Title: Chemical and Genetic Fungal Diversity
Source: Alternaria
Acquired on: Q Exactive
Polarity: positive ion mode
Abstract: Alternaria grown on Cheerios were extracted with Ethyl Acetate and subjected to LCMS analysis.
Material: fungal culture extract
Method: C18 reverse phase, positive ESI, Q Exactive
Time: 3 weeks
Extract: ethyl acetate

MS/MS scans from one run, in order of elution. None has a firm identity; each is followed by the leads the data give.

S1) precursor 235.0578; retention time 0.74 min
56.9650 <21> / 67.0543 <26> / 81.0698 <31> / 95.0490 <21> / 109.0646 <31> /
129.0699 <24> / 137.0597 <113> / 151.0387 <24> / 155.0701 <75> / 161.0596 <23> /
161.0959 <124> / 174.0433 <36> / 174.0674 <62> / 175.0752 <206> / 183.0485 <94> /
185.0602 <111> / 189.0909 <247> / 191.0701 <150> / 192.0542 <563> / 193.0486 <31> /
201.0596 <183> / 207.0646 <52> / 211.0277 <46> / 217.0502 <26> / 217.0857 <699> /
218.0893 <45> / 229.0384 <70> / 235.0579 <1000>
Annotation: Composition C10H12NaO5+; not identified further. This ion alone may not settle the call. Much of the strong signal is not assigned to this ion.

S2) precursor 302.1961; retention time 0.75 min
57.0338 <45> = C3H5O+ / 58.0654 <25> / 62.0603 <67> = C2H8NO+ / 81.0700 <50> = C6H9+ / 93.0697 <27> /
95.0490 <23> / 102.0913 <1000> = C5H12NO+ / 103.0947 <20> / 123.1168 <275> = C9H15+ / 125.0597 <132> = C7H9O2+ /
128.1069 <32> / 137.0596 <77> = C8H9O2+ / 139.0753 <59> = C8H11O2+ / 151.0725 <25> / 155.0702 <96> = C8H11O3+ /
163.0752 <35> / 169.0500 <21> / 177.0912 <24> / 181.0859 <37> / 227.0000 <87> /
245.0108 <42> / 256.1027 <28> / 261.0756 <117> / 279.1190 <47> / 302.1960 <626> = precursor
Annotation: Tentatively CC1(C)CC(OC(=O)CCC(=O)O)CC(C)(C)N1CCO (C15H27NO5, [M+H]+).
Ranked candidates for C15H27NO5 [M+H]+: CC1(C)CC(OC(=O)CCC(=O)O)CC(C)(C)N1CCO 0.58 | CC1(C)CC(O)CC(C)(C)N1CCOC(=O)CCC(=O)O 0.05 | CCON1C(C)(C)CC(OC(=O)CCC(=O)O)CC1(C)C 0.04 | CC(O)N1C(C)(C)CC(OC(=O)CCC(=O)O)CC1(C)C 0.03 | something else 0.30

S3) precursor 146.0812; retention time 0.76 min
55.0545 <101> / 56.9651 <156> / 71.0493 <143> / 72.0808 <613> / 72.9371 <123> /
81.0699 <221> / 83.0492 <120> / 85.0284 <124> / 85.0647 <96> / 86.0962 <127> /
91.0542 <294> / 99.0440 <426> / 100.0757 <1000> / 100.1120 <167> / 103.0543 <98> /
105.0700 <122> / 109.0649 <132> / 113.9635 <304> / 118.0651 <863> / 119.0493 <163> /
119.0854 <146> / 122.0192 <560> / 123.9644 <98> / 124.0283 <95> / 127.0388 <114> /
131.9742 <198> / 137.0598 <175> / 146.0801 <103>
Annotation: Likely formula C6H11NO3 ([M+H]+, ion C6H12NO3+).

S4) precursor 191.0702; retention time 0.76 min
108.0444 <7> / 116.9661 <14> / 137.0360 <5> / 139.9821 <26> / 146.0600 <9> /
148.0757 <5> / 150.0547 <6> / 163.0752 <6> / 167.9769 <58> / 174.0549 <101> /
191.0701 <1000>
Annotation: Best ion formula, uncertain: C11H11O3+. A better scan would help confirm this.

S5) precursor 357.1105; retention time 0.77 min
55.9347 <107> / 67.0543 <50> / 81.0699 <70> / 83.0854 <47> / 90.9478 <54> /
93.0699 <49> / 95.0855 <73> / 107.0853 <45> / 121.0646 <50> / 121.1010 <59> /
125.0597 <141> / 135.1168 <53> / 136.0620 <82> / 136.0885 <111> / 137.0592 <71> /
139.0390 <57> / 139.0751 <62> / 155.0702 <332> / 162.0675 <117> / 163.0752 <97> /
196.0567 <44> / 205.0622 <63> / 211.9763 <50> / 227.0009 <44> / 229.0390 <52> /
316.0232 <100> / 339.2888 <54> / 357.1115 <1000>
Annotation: Small ions: 155.0702 C8H11O3+, 139.0390 C7H7O3+, 136.0620 C5H6N5+, 135.1168 C10H15+, 125.0597 C7H9O2+, 121.1010 C9H13+, 121.0646 C8H9O+, 107.0853 C8H11+, 95.0855 C7H11+, 93.0699 C7H9+, 83.0854 C6H11+, 81.0699 C6H9+, 67.0543 C5H7+. Possible markers: 136.0620 (protonated adenine). Tentative formulas, best first: C16H14FN6O3+ (77% of fragment height).

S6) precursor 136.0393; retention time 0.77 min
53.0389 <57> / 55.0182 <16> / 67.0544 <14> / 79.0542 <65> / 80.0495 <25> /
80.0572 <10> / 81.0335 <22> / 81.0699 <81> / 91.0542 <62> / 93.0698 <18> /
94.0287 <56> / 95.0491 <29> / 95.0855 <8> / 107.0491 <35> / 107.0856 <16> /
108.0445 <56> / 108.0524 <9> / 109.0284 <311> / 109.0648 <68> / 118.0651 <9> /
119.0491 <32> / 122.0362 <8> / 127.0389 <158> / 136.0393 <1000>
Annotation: Composition C7H6NO2+; not identified further.

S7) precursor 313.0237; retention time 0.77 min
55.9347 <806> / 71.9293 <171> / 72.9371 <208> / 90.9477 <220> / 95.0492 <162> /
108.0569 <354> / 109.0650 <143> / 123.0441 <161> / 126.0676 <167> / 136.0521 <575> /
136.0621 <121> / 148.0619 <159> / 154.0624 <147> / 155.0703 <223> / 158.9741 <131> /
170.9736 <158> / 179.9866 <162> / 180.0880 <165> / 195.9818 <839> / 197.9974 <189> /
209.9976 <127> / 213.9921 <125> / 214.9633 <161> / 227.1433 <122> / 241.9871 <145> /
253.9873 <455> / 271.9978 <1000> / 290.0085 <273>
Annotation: Reads as iron adduct ion (FeC11H15NO6+).

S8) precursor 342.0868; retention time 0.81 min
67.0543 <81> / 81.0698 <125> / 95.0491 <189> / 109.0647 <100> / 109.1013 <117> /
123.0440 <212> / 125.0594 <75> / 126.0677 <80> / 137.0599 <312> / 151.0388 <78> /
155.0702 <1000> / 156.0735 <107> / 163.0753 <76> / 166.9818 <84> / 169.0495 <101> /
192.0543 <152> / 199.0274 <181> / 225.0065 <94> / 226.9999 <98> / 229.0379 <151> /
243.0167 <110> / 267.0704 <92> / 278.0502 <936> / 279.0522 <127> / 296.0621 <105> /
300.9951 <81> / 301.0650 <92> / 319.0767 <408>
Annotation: Small ions: 169.0495 C8H9O4+, 155.0702 C8H11O3+, 137.0599 C8H9O2+, 125.0594 C7H9O2+, 123.0440 C7H7O2+, 109.1013 C8H13+, 109.0647 C7H9O+, 95.0491 C6H7O+, 81.0698 C6H9+, 67.0543 C5H7+.

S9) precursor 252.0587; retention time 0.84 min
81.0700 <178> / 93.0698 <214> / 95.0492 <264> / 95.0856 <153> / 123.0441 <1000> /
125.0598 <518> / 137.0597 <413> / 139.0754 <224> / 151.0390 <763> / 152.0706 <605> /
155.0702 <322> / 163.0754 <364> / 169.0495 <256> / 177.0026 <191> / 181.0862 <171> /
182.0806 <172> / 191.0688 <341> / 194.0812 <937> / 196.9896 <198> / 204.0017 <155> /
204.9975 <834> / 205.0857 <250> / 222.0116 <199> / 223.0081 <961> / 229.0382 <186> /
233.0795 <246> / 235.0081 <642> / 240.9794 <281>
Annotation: Unknown.

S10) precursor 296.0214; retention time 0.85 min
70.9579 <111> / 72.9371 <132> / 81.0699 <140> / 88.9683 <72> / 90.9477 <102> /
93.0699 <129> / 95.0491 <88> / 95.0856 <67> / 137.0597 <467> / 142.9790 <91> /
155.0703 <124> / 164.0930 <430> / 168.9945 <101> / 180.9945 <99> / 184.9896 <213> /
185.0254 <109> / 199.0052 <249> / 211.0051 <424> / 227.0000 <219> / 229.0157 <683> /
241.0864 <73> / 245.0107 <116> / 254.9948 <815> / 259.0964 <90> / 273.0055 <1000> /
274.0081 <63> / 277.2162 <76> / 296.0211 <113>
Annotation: Reads as iron adduct ion (FeC11H14NO5+).

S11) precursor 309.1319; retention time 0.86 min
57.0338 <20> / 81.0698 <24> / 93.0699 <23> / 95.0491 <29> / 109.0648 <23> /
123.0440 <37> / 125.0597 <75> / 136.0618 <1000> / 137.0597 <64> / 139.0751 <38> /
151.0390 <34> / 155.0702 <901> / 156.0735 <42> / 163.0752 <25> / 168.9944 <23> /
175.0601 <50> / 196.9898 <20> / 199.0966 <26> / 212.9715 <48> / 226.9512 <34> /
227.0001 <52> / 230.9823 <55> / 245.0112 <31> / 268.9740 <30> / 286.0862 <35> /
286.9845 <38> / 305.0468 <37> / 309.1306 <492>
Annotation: Best ion formula, uncertain: C16H21O6+. The call may need more than this one scan.

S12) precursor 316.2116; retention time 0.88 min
57.0702 <21> / 81.0699 <27> / 84.0807 <29> / 85.0648 <49> = C5H9O+ / 99.0441 <24> /
102.0913 <179> = C5H12NO+ / 115.0389 <43> = C5H7O3+ / 123.1168 <70> = C9H15+ / 125.0597 <18> / 144.0655 <21> /
155.0702 <28> / 159.0651 <165> = C7H11O4+ / 163.0752 <27> / 176.0917 <216> = C7H14NO4+ / 184.1696 <17> /
216.1230 <771> = C10H18NO4+ / 217.1264 <43> / 260.1490 <17> / 316.2115 <1000> = precursor
Annotation: Tentatively COC(=O)CCC(=O)OCCN1C(C)(C)CC(O)CC1(C)C (C16H29NO5, [M+H]+).
Ranked candidates for C16H29NO5 [M+H]+: COC(=O)CCC(=O)OCCN1C(C)(C)CC(O)CC1(C)C 0.65 | C=C(CC(=O)OC)OOCCN1C(C)(C)CC(O)CC1(C)C 0.06 | COC(=O)CCC(=O)OCCN1C(C)(C)CCC(O)C1(C)C 0.03 | something else 0.26

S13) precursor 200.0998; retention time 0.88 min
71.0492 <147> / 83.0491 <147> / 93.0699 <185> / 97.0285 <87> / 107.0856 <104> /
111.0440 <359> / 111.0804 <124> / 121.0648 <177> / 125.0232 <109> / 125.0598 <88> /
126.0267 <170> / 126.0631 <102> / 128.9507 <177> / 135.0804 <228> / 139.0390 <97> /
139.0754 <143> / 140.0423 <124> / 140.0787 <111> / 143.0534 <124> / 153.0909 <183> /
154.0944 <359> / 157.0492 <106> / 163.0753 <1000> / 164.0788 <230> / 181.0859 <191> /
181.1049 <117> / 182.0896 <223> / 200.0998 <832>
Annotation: Likely formula C10H14O4 ([M+H]+, ion C10H15O4+). The selected precursor is its M+1 isotope peak.

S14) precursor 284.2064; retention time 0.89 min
55.0545 <119> = C4H7+ / 55.9347 <148> / 57.0702 <347> = C4H9+ / 67.0543 <107> = C5H7+ / 69.0700 <318> = C5H9+ /
71.0856 <321> = C5H11+ / 81.0699 <233> = C6H9+ / 83.0856 <260> = C6H11+ / 85.1012 <184> = C6H13+ / 89.0597 <637> = C4H9O2+ /
93.0698 <104> = C7H9+ / 95.0855 <240> = C7H11+ / 97.0647 <107> = C6H9O+ / 97.1013 <245> = C7H13+ / 107.0856 <141> = C8H11+ /
109.1012 <127> = C8H13+ / 121.1012 <165> = C9H13+ / 133.0859 <491> = C6H13O3+ / 135.1168 <183> = C10H15+ / 137.0600 <111> = C8H9O2+ /
149.1326 <156> = C11H17+ / 155.0701 <226> = C8H11O3+ / 163.1481 <117> / 167.9870 <260> / 239.1489 <1000> = C10H23O6+ /
247.2418 <188> / 262.0129 <234> / 265.2524 <111>
Annotation: Likely formula C12H26O6 ([M+NH4]+, ion C12H30NO6+).
Ranked candidates for C12H26O6 [M+NH4]+: 3,6,9,12,15-Pentaoxaheptadecan-1-ol, CCOCCOCCOCCOCCOCCO 0.10 | something else 0.90

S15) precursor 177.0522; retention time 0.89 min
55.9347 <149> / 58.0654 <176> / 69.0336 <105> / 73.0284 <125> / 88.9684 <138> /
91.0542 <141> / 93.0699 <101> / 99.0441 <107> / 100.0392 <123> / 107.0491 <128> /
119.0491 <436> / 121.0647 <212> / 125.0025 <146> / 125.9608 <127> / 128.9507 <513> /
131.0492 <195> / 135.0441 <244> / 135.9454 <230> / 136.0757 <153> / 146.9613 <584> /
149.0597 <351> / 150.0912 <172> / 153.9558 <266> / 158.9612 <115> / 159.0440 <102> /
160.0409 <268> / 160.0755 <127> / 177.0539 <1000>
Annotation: Small ions: 121.0647 C8H9O+, 107.0491 C7H7O+, 100.0392 C4H6NO2+, 99.0441 C5H7O2+, 93.0699 C7H9+, 91.0542 C7H7+, 73.0284 C3H5O2+, 69.0336 C4H5O+, 58.0654 C3H8N+. Possible markers: 91.0542 (benzyl or tropylium).

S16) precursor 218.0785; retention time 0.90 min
57.0707 <28> / 81.0698 <27> / 93.0705 <22> / 104.0534 <22> / 113.0600 <22> /
119.0860 <24> / 121.1015 <24> / 128.9509 <66> / 132.0477 <30> / 137.0598 <119> = C8H9O2+ /
146.9613 <42> / 155.0703 <32> / 158.0601 <44> = C10H8NO+ / 161.0965 <36> / 163.0753 <33> /
174.0674 <25> / 175.0749 <57> / 176.9719 <228> / 177.0522 <1000> = C8H10NaO3+ / 178.0553 <48> /
183.0651 <35> / 185.0597 <34> / 189.0909 <40> / 191.0701 <75> / 194.9436 <56> /
194.9825 <124> / 200.0371 <26> / 201.0546 <39>
Annotation: Likely formula C10H13NO3 ([M+Na]+, ion C10H13NNaO3+).

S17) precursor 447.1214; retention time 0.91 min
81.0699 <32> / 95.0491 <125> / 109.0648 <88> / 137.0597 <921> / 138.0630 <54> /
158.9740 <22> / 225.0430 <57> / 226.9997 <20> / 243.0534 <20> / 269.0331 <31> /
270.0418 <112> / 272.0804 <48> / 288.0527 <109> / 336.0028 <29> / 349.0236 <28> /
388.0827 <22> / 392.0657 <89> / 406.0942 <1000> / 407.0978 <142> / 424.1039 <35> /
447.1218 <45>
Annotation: Likely metal adduct ion.

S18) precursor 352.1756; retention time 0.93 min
55.9347 <25> / 81.0699 <30> / 95.0856 <25> / 136.0618 <22> / 137.0597 <27> /
139.0388 <31> / 139.0736 <50> / 151.0723 <64> / 153.0908 <77> = C9H13O2+ / 155.0702 <938> = C8H11O3+ /
156.0733 <48> / 163.0750 <22> / 181.0858 <46> = C10H13O3+ / 198.1125 <1000> = C10H16NO3+ / 199.0962 <141> = C10H15O4+ /
199.1157 <51> / 241.9874 <94> / 268.9608 <33> / 272.9940 <22> / 311.0687 <52> /
317.0811 <31>
Annotation: Best ion formula, uncertain: C18H26NO6+.

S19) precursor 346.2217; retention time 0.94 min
62.0602 <62> = C2H8NO+ / 81.0699 <67> = C6H9+ / 84.0808 <30> / 95.0492 <47> = C6H7O+ / 95.0854 <31> /
102.0914 <1000> = C5H12NO+ / 103.0950 <23> / 109.1011 <66> = C8H13+ / 123.0440 <46> = C7H7O2+ / 123.1168 <199> = C9H15+ /
125.0596 <37> / 128.1069 <32> / 137.0597 <29> / 145.0495 <45> = C6H9O4+ / 147.1170 <22> /
155.0701 <31> / 184.1700 <25> / 189.1640 <32> / 282.9895 <28> / 306.0045 <38> /
329.2106 <45> / 346.2220 <717> = precursor
Annotation: Likely formula C17H31NO6 ([M+H]+, ion C17H32NO6+).
